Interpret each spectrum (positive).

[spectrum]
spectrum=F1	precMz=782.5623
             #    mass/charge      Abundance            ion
             1        125.003            8.6
             2        147.058            8.0
             3        158.966            7.3
             4        165.898            8.1
             5        166.060            8.0
             6        184.073          100.0   C5H15NO4P+
             7        185.077           13.8
             8        388.312            8.1
             9        427.767            7.3
            10        612.229            7.5
Annotation: Likely the lipid PC 36:4 (C44H80NO8P, [M+H]+). (p = 0.74). tR 778 s.

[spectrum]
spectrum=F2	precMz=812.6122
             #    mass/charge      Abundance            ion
             1        146.983           12.8     C4H4O4P+
             2        184.073          100.0   C5H15NO4P+
             3        185.079           14.1     C9H13O4+
             4        207.996           31.6
             5        341.309           16.2
             6        344.775           10.6
             7        565.318           12.5
             8        605.549           22.4    C39H73O4+
             9        629.546           18.6
            10        810.578           19.9
Annotation: Ion C46H87NO8P+, likely [M+H]+ of C46H86NO8P; structure open. (p = 0.80). tR 782 s.

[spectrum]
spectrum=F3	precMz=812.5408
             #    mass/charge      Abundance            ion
             1        123.880            9.7
             2        146.982           11.7
             3        184.073          100.0   C5H15NO4P+
             4        185.075           10.8
             5        207.997           25.6
             6        280.241           10.2
             7        503.780            9.9
             8        629.555           10.5
             9        751.525            9.9 C43H76O8P+ (CH3NO2 lost)
            10        810.592           10.5
Annotation: Tentative composition C44H79NO10P+. Class: Glycerophospholipids. (p = 0.87). tR 807 s.

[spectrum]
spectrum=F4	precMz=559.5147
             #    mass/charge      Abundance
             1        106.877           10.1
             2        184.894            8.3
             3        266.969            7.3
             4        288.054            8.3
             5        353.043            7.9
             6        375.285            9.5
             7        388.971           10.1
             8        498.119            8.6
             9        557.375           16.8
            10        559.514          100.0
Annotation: The ion is C34H68N2NaO2+. Another ion of the same compound would help confirm this. tR 838 s.

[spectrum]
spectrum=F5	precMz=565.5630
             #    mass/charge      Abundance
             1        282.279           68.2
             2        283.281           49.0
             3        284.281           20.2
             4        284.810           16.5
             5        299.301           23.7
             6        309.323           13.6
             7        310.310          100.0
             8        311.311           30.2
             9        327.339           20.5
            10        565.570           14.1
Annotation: Tentative composition C36H73N2O2+. tR 862 s.

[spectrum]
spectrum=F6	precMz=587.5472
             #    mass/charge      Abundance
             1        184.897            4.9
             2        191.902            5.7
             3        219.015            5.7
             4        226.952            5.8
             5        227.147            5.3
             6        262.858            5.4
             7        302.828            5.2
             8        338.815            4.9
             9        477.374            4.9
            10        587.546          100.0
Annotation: Tentative composition C36H72N2NaO2+. Another ion of the same compound would help confirm this. tR 863 s.

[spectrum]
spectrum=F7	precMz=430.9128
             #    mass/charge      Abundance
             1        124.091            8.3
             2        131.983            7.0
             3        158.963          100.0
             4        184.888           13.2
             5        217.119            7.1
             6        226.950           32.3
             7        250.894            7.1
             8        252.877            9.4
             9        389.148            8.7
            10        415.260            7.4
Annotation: Likely inorganic or metal-containing ion. A better scan would help confirm this. (p = 0.77). tR 975 s.

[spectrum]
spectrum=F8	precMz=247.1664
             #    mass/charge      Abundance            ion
             1         88.106            2.2
             2        107.060           18.7 C6H7N2+ (C6H12N4 lost)
             3        116.953            3.2
             4        124.087          100.0 C6H10N3+ (C6H9N3 lost)
             5        125.088            7.0
             6        148.087           31.5 C8H10N3+ (C4H9N3 lost)
             7        149.086            7.6
             8        165.114           11.3 C8H13N4+ (C4H6N2 lost)
             9        166.120            3.2
            10        189.112            7.3 C10H13N4+ (C2H6N2 lost)
Annotation: Tentative composition C12H19N6+. (p = 0.74). tR 978 s.

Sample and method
Source: Homo sapiens
Instrument: maXis
Method: aqueous extract, maXis
Material: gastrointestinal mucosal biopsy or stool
Title: Human dataset
Tags: Human, Gastrointestinal tract
Accession: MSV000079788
